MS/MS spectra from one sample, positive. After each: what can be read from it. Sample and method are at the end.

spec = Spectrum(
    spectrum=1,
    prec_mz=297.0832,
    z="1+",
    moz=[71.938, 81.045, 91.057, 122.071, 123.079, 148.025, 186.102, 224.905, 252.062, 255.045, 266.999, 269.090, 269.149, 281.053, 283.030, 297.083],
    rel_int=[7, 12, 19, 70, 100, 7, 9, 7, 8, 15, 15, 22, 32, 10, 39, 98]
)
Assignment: C12H17N4OS2+; most likely C12H16N4OS2 as [M+H]+. No structure assigned. Retention 123 s.
Peak assignments: 297.083 = precursor; 281.053 = C11H13N4OS2+ (loss of CH4); 269.090 = C11H17N4S2+ (loss of CO); 186.102 = C11H12N3+; 148.025 = C5H10NS2+; 123.079 = C6H9N3+•; 122.071 = C6H8N3+; 91.057 = C4H11S+; 81.045 = C4H5N2+
Structure candidates for C12H16N4OS2 [M+H]+, most likely first: 42% Cc1ncc(Cn2c(C)c(CCO)sc2=S)c(N)n1; 58% something else

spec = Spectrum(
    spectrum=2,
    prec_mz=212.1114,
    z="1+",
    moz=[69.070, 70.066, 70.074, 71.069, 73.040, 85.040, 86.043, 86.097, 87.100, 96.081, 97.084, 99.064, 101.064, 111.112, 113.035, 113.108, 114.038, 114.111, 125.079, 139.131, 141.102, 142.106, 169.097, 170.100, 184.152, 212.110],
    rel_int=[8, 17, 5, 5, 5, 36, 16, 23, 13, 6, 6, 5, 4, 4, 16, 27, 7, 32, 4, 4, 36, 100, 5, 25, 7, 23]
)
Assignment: Composition C10H15N2O3+; not identified further. What was isolated is the M+1 isotope of that ion. Retention 47 s.

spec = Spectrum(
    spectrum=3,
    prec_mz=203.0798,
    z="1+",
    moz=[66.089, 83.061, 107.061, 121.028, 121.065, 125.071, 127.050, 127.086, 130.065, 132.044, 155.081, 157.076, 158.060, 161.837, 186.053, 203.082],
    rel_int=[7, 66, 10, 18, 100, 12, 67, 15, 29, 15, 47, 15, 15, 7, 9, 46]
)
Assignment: Mass differences fit CH3NO to 158.060. Small ions: 157.076 C10H9N2+, 155.081 C7H11N2O2+, 130.065 C9H8N+, 127.086 C6H11N2O+, 127.050 C5H7N2O2+, 125.071 C6H9N2O+, 121.065 C8H9O+, 121.028 C7H5O2+, 107.061 C6H7N2+, 83.061 C4H7N2+. Commonly read as 130.065 (indole methylene), though other structures fit. Retention 77 s.

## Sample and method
Organism or sample type: Bacillus subtilis
Mass spectrometer: Q Exactive HF
Preparation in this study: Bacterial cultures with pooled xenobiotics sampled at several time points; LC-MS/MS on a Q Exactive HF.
Run details: method: Q Exactive HF; treatment: control (no xenobiotics); time: time point 9
Data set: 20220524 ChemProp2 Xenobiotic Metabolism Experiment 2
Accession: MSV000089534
